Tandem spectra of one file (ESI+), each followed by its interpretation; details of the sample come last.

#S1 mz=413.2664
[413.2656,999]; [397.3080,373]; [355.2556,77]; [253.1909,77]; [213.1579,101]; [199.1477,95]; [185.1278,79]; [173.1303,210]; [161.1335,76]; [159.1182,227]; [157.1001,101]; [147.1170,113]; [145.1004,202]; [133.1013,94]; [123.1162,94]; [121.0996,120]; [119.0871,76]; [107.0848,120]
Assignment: Ion formula C24H38NaO4+; adduct and structure open. This scan alone may not settle the call. Eluted at 6.1 min.

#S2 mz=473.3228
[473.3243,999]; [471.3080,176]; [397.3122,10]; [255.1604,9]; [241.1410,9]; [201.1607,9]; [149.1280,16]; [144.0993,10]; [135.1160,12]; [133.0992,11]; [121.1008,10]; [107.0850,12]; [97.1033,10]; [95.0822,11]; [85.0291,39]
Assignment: Ion formula probably C27H46NaO5+. This scan alone may not settle the call. Eluted at 6.2 min.

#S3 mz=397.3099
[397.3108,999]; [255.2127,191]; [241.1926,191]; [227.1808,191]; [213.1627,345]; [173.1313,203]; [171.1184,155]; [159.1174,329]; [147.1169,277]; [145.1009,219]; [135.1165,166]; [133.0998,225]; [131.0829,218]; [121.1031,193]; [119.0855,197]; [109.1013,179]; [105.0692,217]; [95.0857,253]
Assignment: Ion C27H41O2+, likely [M+H-2H2O]+ of C27H44O4; structure open. Likely class: Steroids and steroid derivatives. Eluted at 6.2 min.
Assigned peaks: m/z 397.3108 C27H41O2+ precursor; m/z 213.1627 C16H21+ loss of C11H20O2; m/z 173.1313 C13H17+; m/z 159.1174 C12H15+; m/z 147.1169 C11H15+; m/z 145.1009 C11H13+; m/z 135.1165 C10H15+; m/z 119.0855 C9H11+; m/z 109.1013 C8H13+; m/z 105.0692 C8H9+; m/z 95.0857 C7H11+

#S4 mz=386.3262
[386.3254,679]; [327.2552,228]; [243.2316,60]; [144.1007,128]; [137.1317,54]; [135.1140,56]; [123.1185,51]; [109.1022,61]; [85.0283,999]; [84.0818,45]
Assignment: Ion formula C22H44NO4+; adduct and structure open. Likely class: Fatty Acyls. This scan alone may not settle the call. Eluted at 6.3 min.
Assigned peaks: m/z 386.3254 C22H44NO4+ precursor; m/z 243.2316 C15H31O2+ loss of C7H13NO2; m/z 144.1007 C7H14NO2+; m/z 137.1317 C10H17+; m/z 85.0283 C4H5O2+

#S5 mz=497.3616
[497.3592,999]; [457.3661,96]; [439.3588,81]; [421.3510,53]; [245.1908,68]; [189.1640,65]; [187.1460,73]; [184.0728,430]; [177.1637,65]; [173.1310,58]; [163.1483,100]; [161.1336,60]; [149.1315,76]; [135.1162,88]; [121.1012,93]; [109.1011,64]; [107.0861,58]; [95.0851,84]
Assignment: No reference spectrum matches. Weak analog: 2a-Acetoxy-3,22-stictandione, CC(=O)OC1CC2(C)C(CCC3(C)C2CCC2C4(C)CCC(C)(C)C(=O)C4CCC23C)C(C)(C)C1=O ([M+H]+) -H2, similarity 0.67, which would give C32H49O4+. No confident formula. Fragments with one fitting formula: 163.1483 C12H19+, 149.1315 C11H17+, 135.1162 C10H15+, 121.1012 C9H13+, 109.1011 C8H13+, 95.0851 C7H11+. Eluted at 6.5 min.

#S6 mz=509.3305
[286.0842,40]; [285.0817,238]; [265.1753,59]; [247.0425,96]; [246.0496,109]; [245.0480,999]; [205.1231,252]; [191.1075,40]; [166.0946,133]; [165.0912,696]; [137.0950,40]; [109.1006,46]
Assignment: Ion C29H49O5S+, likely [M+H]+ of C29H48O5S; structure open. Eluted at 6.6 min.
Structure candidates for C29H48O5S [M+H]+, most likely first: 0.10 Cc1c(C)c2c(c(C)c1OS(=O)(=O)O)CCC(C)(C=CCC(C)CCCC(C)CCCC(C)C)O2 (in silico); 0.90 not listed
Assigned peaks: m/z 247.0425 C13H11O3S+; m/z 245.0480 C10H13O5S+; m/z 165.0912 C10H13O2+; m/z 137.0950 C9H13O+; m/z 109.1006 C8H13+

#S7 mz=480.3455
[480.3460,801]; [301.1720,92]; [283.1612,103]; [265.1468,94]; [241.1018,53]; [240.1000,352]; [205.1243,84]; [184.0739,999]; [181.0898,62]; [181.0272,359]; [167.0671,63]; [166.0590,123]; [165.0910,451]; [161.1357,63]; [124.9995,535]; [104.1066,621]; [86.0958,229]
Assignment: Ion C24H51NO6P+, likely [M+H]+ of C24H50NO6P; structure open. Likely class: Glycerophospholipids. Eluted at 6.8 min.
Assigned peaks: m/z 480.3460 C24H51NO6P+ precursor; m/z 240.1000 C8H19NO5P+; m/z 165.0910 C10H13O2+; m/z 124.9995 C2H6O4P+; m/z 104.1066 C5H14NO+; m/z 86.0958 C5H12N+

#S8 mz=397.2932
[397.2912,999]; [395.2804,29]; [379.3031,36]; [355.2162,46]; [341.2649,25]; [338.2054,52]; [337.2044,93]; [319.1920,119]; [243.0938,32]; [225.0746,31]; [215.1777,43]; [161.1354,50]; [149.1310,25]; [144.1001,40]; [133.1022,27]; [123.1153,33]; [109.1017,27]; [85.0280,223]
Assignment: Ion formula probably C21H42NaO5+. This ion alone may not settle the call. Eluted at 6.9 min.

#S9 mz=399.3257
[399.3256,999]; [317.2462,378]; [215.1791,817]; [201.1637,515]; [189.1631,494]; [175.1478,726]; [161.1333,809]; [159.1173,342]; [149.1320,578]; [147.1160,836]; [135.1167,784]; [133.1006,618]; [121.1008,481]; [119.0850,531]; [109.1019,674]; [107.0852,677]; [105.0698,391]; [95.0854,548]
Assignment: Ion C27H43O2+, likely [M+H-2H2O]+ of C27H46O4; structure open. Likely class: Steroids and steroid derivatives. Eluted at 7.0 min.
Structure candidates, most likely first: 0.21 3beta,7beta-Dihydroxy-5beta-cholestan-26-oic acid, CC(CCCC(C)C1CCC2C3C(O)CC4CC(O)CCC4(C)C3CCC12C)C(=O)O as [M+H-2H2O]+; 0.20 3-hydroxy-5-cholestenoic acid, CC(CCCC(C)C1CCC2C3CC=C4CC(O)CCC4(C)C3CCC12C)C(=O)O as [M+H-H2O]+; 0.59 not listed
Assigned peaks: m/z 399.3256 C27H43O2+ precursor; m/z 317.2462 C21H33O2+ loss of C6H10; m/z 215.1791 C16H23+ loss of C11H20O2; m/z 201.1637 C15H21+ loss of C12H22O2; m/z 189.1631 C14H21+; m/z 175.1478 C13H19+; m/z 159.1173 C12H15+; m/z 149.1320 C11H17+; m/z 147.1160 C11H15+; m/z 135.1167 C10H15+; m/z 133.1006 C10H13+; m/z 121.1008 C9H13+; m/z 119.0850 C9H11+; m/z 109.1019 C8H13+; m/z 107.0852 C8H11+; m/z 105.0698 C8H9+; m/z 95.0854 C7H11+

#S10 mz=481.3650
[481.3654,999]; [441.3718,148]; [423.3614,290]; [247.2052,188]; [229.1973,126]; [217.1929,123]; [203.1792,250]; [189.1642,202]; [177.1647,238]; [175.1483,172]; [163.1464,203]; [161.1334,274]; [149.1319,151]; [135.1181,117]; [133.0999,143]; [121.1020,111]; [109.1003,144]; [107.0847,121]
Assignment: Ion formula probably C30H50NaO3+. Eluted at 7.4 min.
Assigned peaks: m/z 481.3654 C30H50NaO3+ precursor; m/z 441.3718 C30H49O2+ loss of HNaO; m/z 423.3614 C30H47O+ loss of H3NaO2; m/z 247.2052 C17H27O+; m/z 203.1792 C15H23+; m/z 189.1642 C14H21+; m/z 175.1483 C13H19+; m/z 149.1319 C11H17+; m/z 109.1003 C8H13+; m/z 107.0847 C8H11+

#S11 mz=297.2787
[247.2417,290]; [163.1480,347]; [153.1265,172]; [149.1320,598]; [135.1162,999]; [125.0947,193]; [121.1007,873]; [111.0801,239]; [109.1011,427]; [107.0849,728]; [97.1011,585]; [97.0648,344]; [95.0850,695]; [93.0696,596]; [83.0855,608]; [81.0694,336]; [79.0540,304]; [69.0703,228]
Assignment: Ion C19H37O2+, likely [M+H]+ of C19H36O2; structure open. Likely class: Fatty Acyls. Eluted at 8.2 min.
Assigned peaks: m/z 247.2417 C18H31+ loss of CH6O2; m/z 163.1480 C12H19+ loss of C7H18O2; m/z 153.1265 C10H17O+ loss of C9H20O; m/z 149.1320 C11H17+ loss of C8H20O2; m/z 135.1162 C10H15+ loss of C9H22O2; m/z 121.1007 C9H13+ loss of C10H24O2; m/z 111.0801 C7H11O+ loss of C12H26O; m/z 109.1011 C8H13+ loss of C11H24O2; m/z 107.0849 C8H11+ loss of C11H26O2; m/z 97.1011 C7H13+; m/z 97.0648 C6H9O+; m/z 95.0850 C7H11+; m/z 93.0696 C7H9+; m/z 83.0855 C6H11+; m/z 81.0694 C6H9+; m/z 79.0540 C6H7+; m/z 69.0703 C5H9+

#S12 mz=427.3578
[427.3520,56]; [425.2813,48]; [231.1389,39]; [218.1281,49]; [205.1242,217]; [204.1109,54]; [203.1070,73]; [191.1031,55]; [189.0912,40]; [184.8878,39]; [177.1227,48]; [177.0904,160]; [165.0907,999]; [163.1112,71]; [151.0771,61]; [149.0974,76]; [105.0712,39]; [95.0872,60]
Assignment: Ion C29H47O2+, likely [M+H]+ of C29H46O2; structure open. Likely class: Prenol lipids. This scan alone may not settle the call. Eluted at 8.3 min.
Structure candidates for C29H46O2 [M+H]+, most likely first: 0.30 CC(C)=CCCC(C)=CCCC(C)CCCC1(C)CCc2c(C)c(O)c(C)c(C)c2O1; 0.05 CC(C)=CCCC(C)=CCCC(C)=CCCC(C)CCc1c(C)c(O)c(C)c(C)c1O; 0.65 not listed
Assigned peaks: m/z 427.3520 C29H47O2+ precursor; m/z 203.1070 C13H15O2+; m/z 177.0904 C11H13O2+; m/z 165.0907 C10H13O2+; m/z 163.1112 C11H15O+

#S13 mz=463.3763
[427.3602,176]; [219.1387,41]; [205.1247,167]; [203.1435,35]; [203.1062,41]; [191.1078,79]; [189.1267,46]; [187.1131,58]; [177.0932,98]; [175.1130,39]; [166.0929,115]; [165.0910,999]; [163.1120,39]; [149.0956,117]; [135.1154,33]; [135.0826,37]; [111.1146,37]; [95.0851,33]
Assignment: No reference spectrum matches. Candidate ion formulas, none certain: C29H51O4+ (44% of fragment height). Eluted at 8.3 min.

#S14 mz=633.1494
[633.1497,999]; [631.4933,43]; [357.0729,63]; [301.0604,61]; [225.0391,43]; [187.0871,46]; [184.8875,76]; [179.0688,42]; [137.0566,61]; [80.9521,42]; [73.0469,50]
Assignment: Reads as siloxane background ion. This scan alone may not settle the call. Eluted at 9.1 min.

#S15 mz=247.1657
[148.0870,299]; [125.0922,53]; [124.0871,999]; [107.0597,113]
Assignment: Ion formula probably C12H19N6+. Eluted at 9.3 min.
Assigned peaks: m/z 148.0870 C8H10N3+ loss of C4H9N3; m/z 124.0871 C6H10N3+ loss of C6H9N3; m/z 107.0597 C6H7N2+ loss of C6H12N4

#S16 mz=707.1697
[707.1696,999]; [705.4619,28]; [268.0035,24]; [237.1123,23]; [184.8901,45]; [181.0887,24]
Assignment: Reads as siloxane background ion. This scan alone may not settle the call. Eluted at 9.6 min.

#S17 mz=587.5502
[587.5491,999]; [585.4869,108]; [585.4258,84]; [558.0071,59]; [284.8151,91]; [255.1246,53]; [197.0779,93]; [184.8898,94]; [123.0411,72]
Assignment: Ion formula C36H72N2NaO2+; adduct and structure open. This ion alone may not settle the call. Eluted at 9.8 min.

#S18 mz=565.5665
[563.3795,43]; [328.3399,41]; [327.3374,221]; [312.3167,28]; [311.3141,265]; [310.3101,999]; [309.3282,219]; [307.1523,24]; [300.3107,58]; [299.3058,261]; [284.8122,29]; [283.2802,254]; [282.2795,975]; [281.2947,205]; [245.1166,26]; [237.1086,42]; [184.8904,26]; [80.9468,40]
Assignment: Ion formula probably C36H73N2O2+. The call may need more than this one scan. Eluted at 9.9 min.
Structure candidates for C36H72N2O2 [M+H]+, most likely first: 0.11 N-[2-(hexadecanoylamino)ethyl]octadecanamide, CCCCCCCCCCCCCCCCCC(=O)NCCNC(=O)CCCCCCCCCCCCCCC; 0.05 CCCCCCCCCCCCCCCC(=O)NCCN(CC)C(=O)CCCCCCCCCCCCCCC (in silico); 0.84 not listed
Assigned peaks: m/z 327.3374 C20H43N2O+; m/z 310.3101 C20H40NO+; m/z 299.3058 C18H39N2O+; m/z 282.2795 C18H36NO+; m/z 281.2947 C18H37N2+

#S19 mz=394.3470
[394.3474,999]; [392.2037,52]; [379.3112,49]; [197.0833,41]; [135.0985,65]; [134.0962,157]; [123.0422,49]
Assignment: Ion formula C28H44N+; adduct and structure open. This scan alone may not settle the call. Eluted at 10.0 min.

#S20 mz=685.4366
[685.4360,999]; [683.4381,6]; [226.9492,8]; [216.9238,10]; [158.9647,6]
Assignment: Ion formula probably C42H63NaO4P+. This scan alone may not settle the call. Eluted at 11.3 min.

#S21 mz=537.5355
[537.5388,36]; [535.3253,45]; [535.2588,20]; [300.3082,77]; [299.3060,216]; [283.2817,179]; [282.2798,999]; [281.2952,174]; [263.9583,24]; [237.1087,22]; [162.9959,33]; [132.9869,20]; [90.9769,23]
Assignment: Ion C34H69N2O2+, likely [M+H]+ of C34H68N2O2; structure open. This scan alone may not settle the call. Eluted at 11.5 min.
Structure candidates for C34H68N2O2 [M+H]+, most likely first: 0.32 N-[2-(hexadecanoylamino)ethyl]hexadecanamide, CCCCCCCCCCCCCCCC(=O)NCCNC(=O)CCCCCCCCCCCCCCC; 0.05 2-hexyl-N-[2-(2-hexyldecanoylamino)ethyl]decanamide, CCCCCCCCC(CCCCCC)C(=O)NCCNC(=O)C(CCCCCC)CCCCCCCC; 0.63 not listed
Assigned peaks: m/z 537.5388 C34H69N2O2+ precursor; m/z 299.3060 C18H39N2O+; m/z 282.2798 C18H36NO+; m/z 281.2952 C18H37N2+

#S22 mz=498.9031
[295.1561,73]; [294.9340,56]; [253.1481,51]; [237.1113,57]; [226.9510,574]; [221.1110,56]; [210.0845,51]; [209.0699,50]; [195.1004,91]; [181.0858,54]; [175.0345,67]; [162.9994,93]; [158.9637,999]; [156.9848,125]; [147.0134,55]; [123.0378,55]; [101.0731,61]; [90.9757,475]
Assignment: Probably not a sample metabolite as such: salt cluster ion, C7H3O10F6Na6+. Eluted at 11.7 min.

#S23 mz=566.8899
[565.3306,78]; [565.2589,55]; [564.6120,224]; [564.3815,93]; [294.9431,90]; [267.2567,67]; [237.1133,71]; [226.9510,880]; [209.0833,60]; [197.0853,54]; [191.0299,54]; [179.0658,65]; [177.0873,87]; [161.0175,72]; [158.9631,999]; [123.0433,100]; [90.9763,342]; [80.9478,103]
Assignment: Reads as inorganic or metal-containing ion. Eluted at 11.7 min.

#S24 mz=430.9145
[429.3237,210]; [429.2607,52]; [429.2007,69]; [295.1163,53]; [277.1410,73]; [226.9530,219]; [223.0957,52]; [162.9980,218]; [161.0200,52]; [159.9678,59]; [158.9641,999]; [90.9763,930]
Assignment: Probably not a sample metabolite as such: salt cluster ion, C6H6O12Na7+. Eluted at 11.7 min.

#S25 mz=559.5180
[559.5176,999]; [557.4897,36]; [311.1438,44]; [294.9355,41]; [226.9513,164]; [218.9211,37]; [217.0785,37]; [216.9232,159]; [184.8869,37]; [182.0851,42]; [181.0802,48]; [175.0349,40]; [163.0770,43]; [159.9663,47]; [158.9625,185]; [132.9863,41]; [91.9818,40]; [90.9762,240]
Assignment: Reads as inorganic or metal-containing ion. Eluted at 11.8 min.

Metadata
Sample origin: Acinonyx jubatus
Instrument: maXis
Sample: material: feces; method: C18 positive ESI maXis; time: DAY 88; health: healthy
Title: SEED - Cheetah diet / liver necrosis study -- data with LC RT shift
